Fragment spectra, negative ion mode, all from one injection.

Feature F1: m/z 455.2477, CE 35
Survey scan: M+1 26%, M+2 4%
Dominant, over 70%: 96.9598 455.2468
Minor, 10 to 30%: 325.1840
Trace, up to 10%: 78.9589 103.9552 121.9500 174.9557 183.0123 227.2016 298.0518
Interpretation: [M-H]- of C24H40O6S; probably SLCA - Sulfolithocholic acid, CC(CCC(=O)O)C1CCC2C3CCC4CC(OS(=O)(=O)O)CCC4(C)C3CCC12C or a near isomer. Likely class: Steroids and steroid derivatives. Retention 11.7 min.
Peak formulas, by exact mass: m/z 96.9598 HO4S-; m/z 183.0123 C8H7O3S-; m/z 227.2016 C14H27O2-; m/z 325.1840 C18H29O3S-; m/z 455.2468 precursor
Chance of each structure for C24H40O6S [M-H]-: SLCA - Sulfolithocholic acid, CC(CCC(=O)O)C1CCC2C3CCC4CC(OS(=O)(=O)O)CCC4(C)C3CCC12C (25%); CC(CCC(=O)O)C1CCC2C3C(OS(=O)(=O)O)CC4CCCCC4(C)C3CCC12C (in silico) (3%); not listed (72%)

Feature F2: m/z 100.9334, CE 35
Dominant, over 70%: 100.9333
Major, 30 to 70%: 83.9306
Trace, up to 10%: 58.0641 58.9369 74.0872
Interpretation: Reads as inorganic or metal-containing ion. Retention 11.9 min.

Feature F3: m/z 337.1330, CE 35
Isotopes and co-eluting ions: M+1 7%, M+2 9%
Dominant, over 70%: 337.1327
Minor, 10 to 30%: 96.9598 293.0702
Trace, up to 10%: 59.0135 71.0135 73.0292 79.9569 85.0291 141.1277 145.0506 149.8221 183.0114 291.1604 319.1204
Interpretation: Losses from the precursor: H2O to 319.1204. Candidate ion formulas, none certain: C14H25O7S- 0.89. Top candidate: [M-H]- of C14H26O7S. Under C14H25O7S-: main product ions: 319.1204 C14H23O6S-, 293.0702 C11H17O7S-, 183.0114 C8H7O3S-, 145.0506 C6H9O4-, 141.1277 C9H17O-, 96.9598 HO4S-, 85.0291 C4H5O2-, 73.0292 C3H5O2-, 71.0135 C3H3O2-, 59.0135 C2H3O2-. Retention 10.4 min.

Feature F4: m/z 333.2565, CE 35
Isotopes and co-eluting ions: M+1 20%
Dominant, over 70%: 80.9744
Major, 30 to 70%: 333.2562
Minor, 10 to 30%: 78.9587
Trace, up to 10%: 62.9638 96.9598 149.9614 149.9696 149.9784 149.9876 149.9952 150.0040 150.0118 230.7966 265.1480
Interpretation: Tentative composition C18H38O3P-. Possibly formed in the source. Retention 11.2 min.
Peak formulas, by exact mass: m/z 78.9587 O3P-; m/z 80.9744 H2O3P-; m/z 333.2562 precursor

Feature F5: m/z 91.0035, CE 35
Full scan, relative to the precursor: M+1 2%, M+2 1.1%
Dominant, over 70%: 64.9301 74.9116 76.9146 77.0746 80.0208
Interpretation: Reads as inorganic or metal-containing ion. Retention 11.3 min.

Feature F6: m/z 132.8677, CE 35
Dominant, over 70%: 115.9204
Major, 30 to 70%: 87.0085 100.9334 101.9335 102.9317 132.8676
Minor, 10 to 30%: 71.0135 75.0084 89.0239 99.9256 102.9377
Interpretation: No confident match or formula. The spectrum may be mixed. Retention 13.4 min.

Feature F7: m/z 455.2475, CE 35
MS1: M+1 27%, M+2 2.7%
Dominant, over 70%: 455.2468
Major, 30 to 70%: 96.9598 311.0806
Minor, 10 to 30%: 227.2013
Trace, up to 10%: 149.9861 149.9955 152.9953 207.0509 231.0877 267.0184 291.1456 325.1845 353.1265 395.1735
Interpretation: [M-H]- of C24H40O6S; probably SLCA - Sulfolithocholic acid, CC(CCC(=O)O)C1CCC2C3CCC4CC(OS(=O)(=O)O)CCC4(C)C3CCC12C or a near isomer. Likely class: Steroids and steroid derivatives. Retention 10.6 min.
Peak formulas, by exact mass: m/z 96.9598 HO4S-; m/z 227.2013 C14H27O2-; m/z 231.0877 C10H15O6-; m/z 325.1845 C18H29O3S-; m/z 455.2468 precursor
Chance of each structure for C24H40O6S [M-H]-: SLCA - Sulfolithocholic acid, CC(CCC(=O)O)C1CCC2C3CCC4CC(OS(=O)(=O)O)CCC4(C)C3CCC12C (40%); CC(CCC(=O)O)C1CCC2C3C(OS(=O)(=O)O)CC4CCCCC4(C)C3CCC12C (in silico) (3%); not listed (57%)

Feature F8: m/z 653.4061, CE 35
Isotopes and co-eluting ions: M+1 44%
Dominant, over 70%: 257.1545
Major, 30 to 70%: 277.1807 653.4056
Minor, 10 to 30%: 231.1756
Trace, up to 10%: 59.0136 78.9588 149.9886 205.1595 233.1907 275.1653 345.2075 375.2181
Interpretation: Likely formula C39H58O8 ([M-H]-, ion C39H57O8-). Retention 11.2 min.
Peak formulas, by exact mass: m/z 59.0136 C2H3O2-; m/z 205.1595 C14H21O-; m/z 231.1756 C16H23O-; m/z 233.1907 C16H25O-; m/z 257.1545 C17H21O2-; m/z 275.1653 C17H23O3-; m/z 277.1807 C17H25O3-; m/z 653.4056 precursor
Chance of each structure for C39H58O8 [M-H]-: CC(C)(C)c1cc(C=CC(=O)OCC(CO)(CO)COC(=O)CCc2cc(C(C)(C)C)c(O)c(C(C)(C)C)c2)cc(C(C)(C)C)c1O (in silico) (21%); not listed (79%)

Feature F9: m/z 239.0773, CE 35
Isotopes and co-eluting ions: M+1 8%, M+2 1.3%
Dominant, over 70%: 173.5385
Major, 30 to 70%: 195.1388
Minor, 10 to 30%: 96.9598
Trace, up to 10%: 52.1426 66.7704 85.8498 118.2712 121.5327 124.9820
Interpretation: Tentative composition C8H15O8-. Some main peaks are unassigned, so the spectrum may be mixed. Retention 10.7 min.

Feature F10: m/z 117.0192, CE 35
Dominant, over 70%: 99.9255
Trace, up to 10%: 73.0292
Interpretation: Ion formula C4H5O4-; adduct and structure open. Some main peaks are unassigned, so the spectrum may be mixed. The spectrum may be mixed. Retention 13.1 min.

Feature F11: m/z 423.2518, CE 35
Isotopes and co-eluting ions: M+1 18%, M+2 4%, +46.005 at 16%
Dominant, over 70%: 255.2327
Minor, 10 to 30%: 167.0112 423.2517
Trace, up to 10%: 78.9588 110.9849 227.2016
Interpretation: Tentatively CCCCCCCCCCCCCCCC(=O)OCC(O)COP(=O)(O)OC or a related isomer (C20H41O7P, [M-H]-). Likely class: Glycerophospholipids. Retention 10.6 min.
Peak formulas, by exact mass: m/z 78.9588 O3P-; m/z 110.9849 CH4O4P-; m/z 167.0112 C4H8O5P-; m/z 227.2016 C14H27O2-; m/z 255.2327 C16H31O2-; m/z 423.2517 precursor
Chance of each structure for C20H41O7P [M-H]-: CCCCCCCCCCCCCCCC(=O)OCC(O)COP(=O)(O)OC (56%); CCCCCCCCCCCCCCCC(=O)OC(CO)COP(=O)(O)OC (in silico) (4%); (2-methoxy-3-phosphonooxypropyl) hexadecanoate, CCCCCCCCCCCCCCCC(=O)OCC(COP(=O)(O)O)OC (4%); not listed (36%)

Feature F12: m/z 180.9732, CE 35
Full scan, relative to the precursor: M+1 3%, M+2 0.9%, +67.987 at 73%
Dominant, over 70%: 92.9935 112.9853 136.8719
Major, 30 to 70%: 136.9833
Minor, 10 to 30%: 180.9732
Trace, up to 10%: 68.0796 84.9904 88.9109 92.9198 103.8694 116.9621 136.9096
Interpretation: [M-H+HCOONa]- of C2HF3O2, probably Trifluoroacetic acid, O=C(O)C(F)(F)F. This ion alone may not settle the call. Retention 12.0 min.
Peak formulas, by exact mass: m/z 84.9904 CF3O- loss of C2HNaO3; m/z 112.9853 C2F3O2- loss of CHNaO2; m/z 136.9833 C2HF3NaO2- loss of CO2; m/z 180.9732 precursor

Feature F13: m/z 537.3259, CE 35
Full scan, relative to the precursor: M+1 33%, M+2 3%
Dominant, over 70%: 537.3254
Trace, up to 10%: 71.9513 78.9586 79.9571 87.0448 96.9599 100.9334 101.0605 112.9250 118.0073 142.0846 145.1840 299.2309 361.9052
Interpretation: Likely formula C30H50O6S ([M-H]-, ion C30H49O6S-). A better scan would help confirm this. Retention 11.7 min.
Peak formulas, by exact mass: m/z 87.0448 C4H7O2-; m/z 96.9599 HO4S-; m/z 101.0605 C5H9O2-; m/z 537.3254 precursor
Chance of each structure for C30H50O6S [M-H]-: CC(C)=CC(O)CC(C)C1CCC2(C)C3CCC4C(C)(CO)C(OS(=O)(=O)O)CCC45CC35CCC12C (12%); not listed (88%)

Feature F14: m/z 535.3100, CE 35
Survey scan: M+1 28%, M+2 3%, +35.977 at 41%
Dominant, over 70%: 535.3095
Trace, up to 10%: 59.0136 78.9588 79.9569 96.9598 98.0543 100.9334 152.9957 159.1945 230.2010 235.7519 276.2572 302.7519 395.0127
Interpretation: Candidate ion formulas, none certain: C24H48N4O5PS- 0.27. Retention 10.4 min.

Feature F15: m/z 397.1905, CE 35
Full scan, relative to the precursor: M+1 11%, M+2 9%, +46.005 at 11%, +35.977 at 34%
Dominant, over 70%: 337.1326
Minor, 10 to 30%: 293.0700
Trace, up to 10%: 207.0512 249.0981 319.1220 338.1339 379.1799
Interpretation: Candidate ion formulas, none certain: C17H33O8S- 0.37. Retention 10.4 min.

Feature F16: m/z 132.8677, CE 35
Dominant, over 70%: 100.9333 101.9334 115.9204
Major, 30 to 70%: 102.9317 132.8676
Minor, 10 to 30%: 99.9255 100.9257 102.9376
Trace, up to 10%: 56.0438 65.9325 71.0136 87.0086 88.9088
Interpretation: No confident match or formula. The spectrum may be mixed. Retention 12.6 min.

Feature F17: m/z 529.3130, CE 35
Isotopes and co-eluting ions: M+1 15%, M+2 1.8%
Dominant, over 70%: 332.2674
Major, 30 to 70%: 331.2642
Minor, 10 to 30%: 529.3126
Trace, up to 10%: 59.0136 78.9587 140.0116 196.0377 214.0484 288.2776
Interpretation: Tentative composition C27H47NO7P-. What was isolated is the M+1 isotope of that ion. Retention 11.3 min.

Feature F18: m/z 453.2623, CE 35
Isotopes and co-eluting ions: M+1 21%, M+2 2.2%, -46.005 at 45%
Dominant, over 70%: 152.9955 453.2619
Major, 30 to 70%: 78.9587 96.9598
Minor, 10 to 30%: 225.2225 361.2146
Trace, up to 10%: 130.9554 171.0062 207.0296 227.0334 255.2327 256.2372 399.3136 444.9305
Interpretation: Tentative composition C21H42O8P-. Likely class: Glycerophospholipids. Retention 11.5 min.
Peak formulas, by exact mass: m/z 78.9587 O3P-; m/z 152.9955 C3H6O5P-; m/z 171.0062 C3H8O6P-; m/z 225.2225 C15H29O-; m/z 255.2327 C16H31O2-; m/z 361.2146 C18H34O5P- loss of C3H8O3; m/z 453.2619 precursor

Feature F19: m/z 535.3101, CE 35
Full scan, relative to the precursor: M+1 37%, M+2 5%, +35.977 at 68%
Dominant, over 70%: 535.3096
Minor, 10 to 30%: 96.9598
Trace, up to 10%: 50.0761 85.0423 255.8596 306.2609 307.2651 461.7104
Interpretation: Candidate ion formulas, none certain: C30H47O6S- 0.20. Retention 11.8 min.

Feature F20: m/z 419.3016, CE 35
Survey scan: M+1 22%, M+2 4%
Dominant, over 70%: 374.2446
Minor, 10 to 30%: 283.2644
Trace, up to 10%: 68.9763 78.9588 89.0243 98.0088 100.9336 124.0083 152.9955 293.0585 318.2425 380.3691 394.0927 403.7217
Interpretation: Tentative composition C22H43O7-. A better scan would help confirm this. Some main peaks are unassigned, so the spectrum may be mixed. Retention 10.7 min.

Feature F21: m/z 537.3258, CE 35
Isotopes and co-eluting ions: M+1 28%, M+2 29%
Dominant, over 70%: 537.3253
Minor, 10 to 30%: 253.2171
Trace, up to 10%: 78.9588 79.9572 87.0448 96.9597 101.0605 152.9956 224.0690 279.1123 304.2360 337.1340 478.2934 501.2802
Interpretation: Likely formula C30H50O6S ([M-H]-, ion C30H49O6S-). A better scan would help confirm this. Retention 10.7 min.
Peak formulas, by exact mass: m/z 87.0448 C4H7O2-; m/z 96.9597 HO4S-; m/z 101.0605 C5H9O2-; m/z 253.2171 C16H29O2-; m/z 537.3253 precursor
Chance of each structure for C30H50O6S [M-H]-: CC(C)=CC(O)CC(C)C1CCC2(C)C3CCC4C(C)(CO)C(OS(=O)(=O)O)CCC45CC35CCC12C (12%); not listed (88%)

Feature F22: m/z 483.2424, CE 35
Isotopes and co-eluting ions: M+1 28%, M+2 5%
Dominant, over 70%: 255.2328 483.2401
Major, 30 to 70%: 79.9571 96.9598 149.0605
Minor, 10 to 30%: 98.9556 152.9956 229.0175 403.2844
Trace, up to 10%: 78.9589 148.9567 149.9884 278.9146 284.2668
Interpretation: Likely formula C25H40O7S ([M-H]-, ion C25H39O7S-). Retention 11.7 min.
Peak formulas, by exact mass: m/z 96.9598 HO4S-; m/z 149.0605 C9H9O2-; m/z 229.0175 C9H9O5S-; m/z 255.2328 C16H31O2-; m/z 403.2844 C25H39O4- loss of SO3; m/z 483.2401 precursor
Chance of each structure for C25H40O7S [M-H]-: Cc1c(OS(=O)(=O)O)cc2c(c1C)OC(C)(CCCC(C)CCCC(C)CCC(=O)O)CC2 (in silico) (13%); not listed (87%)

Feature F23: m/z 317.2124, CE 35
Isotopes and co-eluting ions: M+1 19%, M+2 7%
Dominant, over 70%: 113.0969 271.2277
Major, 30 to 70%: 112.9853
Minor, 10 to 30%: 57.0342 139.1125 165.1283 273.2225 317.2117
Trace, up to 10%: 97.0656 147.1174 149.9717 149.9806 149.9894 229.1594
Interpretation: Tentative composition C20H29O3-. Retention 10.5 min.

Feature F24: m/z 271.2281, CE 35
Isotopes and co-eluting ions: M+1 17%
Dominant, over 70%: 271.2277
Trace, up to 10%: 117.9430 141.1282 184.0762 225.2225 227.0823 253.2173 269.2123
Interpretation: Ion formula C16H31O3-; adduct and structure open. Retention 10.4 min.

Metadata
Organism or sample type: Homo sapiens
Instrument: Thermo Fusion Tribrid Orbitrap
Preparation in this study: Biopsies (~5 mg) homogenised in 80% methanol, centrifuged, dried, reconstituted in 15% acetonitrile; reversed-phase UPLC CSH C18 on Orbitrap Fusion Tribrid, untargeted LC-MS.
Treatment: before FMT-AID
Clinical group: ulcerative colitis
Material: colon biopsy
Sample: factor: Pre-FMT; sample source: Biopsy
Dataset: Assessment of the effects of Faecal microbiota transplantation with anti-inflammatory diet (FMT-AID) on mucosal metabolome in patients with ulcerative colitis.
